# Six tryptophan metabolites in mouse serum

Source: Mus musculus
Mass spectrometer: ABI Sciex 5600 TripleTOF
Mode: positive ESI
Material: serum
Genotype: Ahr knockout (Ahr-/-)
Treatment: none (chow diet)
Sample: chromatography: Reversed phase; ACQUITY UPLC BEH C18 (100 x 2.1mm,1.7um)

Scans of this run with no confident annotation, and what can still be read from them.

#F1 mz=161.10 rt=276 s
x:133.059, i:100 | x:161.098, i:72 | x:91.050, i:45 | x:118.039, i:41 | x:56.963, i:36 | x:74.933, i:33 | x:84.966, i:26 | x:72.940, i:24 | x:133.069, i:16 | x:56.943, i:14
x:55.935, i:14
Reads as inorganic or metal-containing ion. A better scan would help confirm this.

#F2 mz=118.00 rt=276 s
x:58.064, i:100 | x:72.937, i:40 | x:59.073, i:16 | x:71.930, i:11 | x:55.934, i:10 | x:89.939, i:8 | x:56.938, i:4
Reads as inorganic or metal-containing ion.

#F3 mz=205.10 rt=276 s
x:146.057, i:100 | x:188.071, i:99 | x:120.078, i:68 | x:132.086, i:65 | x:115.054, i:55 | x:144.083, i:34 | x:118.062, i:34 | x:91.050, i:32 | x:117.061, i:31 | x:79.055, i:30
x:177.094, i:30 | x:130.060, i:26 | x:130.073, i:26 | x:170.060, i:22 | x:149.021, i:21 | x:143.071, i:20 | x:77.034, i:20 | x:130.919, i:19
Reads as inorganic or metal-containing ion. A better scan would help confirm this.

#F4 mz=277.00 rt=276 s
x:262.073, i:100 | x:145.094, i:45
Reads as inorganic or metal-containing ion. A better scan would help confirm this.

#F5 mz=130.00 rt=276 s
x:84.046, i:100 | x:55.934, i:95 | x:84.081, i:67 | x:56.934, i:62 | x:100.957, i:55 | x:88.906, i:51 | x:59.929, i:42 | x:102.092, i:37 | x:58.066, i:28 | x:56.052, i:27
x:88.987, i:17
Reads as inorganic or metal-containing ion. A better scan would help confirm this.

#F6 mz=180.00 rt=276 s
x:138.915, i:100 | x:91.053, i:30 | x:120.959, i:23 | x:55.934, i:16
Reads as inorganic or metal-containing ion. A better scan would help confirm this.

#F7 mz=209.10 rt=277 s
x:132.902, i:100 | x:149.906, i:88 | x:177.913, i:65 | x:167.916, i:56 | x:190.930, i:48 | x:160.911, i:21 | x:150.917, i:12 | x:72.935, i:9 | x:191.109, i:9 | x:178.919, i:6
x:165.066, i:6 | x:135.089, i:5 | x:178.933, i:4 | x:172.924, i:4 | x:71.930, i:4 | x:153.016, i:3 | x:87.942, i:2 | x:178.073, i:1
Reads as inorganic or metal-containing ion.

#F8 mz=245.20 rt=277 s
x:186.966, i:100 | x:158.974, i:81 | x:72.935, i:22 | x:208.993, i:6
Reads as inorganic or metal-containing ion. A better scan would help confirm this.

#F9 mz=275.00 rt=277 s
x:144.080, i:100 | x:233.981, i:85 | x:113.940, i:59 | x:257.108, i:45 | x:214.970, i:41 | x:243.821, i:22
Reads as inorganic or metal-containing ion. A better scan would help confirm this.

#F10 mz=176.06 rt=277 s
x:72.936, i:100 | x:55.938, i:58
Reads as inorganic or metal-containing ion. A better scan would help confirm this.

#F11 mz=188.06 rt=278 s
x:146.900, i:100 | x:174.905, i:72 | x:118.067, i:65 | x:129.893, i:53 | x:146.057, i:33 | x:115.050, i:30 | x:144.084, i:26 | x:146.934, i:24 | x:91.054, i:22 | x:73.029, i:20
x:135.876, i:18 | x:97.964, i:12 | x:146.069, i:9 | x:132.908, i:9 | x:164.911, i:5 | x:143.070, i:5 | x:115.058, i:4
Reads as inorganic or metal-containing ion. A better scan would help confirm this.

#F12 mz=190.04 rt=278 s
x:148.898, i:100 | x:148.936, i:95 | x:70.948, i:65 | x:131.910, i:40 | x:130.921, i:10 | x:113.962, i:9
Reads as inorganic or metal-containing ion. A better scan would help confirm this.

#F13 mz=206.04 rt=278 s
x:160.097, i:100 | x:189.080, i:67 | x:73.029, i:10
Reads as inorganic or metal-containing ion. A better scan would help confirm this.

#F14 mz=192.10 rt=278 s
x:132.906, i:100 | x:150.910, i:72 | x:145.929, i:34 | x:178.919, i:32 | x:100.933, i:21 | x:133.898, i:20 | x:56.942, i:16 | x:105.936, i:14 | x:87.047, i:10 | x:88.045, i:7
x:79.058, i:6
Reads as inorganic or metal-containing ion.

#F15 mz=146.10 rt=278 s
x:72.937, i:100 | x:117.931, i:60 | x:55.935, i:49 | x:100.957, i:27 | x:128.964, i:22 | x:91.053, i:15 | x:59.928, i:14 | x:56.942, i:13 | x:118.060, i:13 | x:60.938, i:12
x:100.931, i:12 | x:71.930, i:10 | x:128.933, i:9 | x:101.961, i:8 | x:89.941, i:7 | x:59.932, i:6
Reads as inorganic or metal-containing ion.
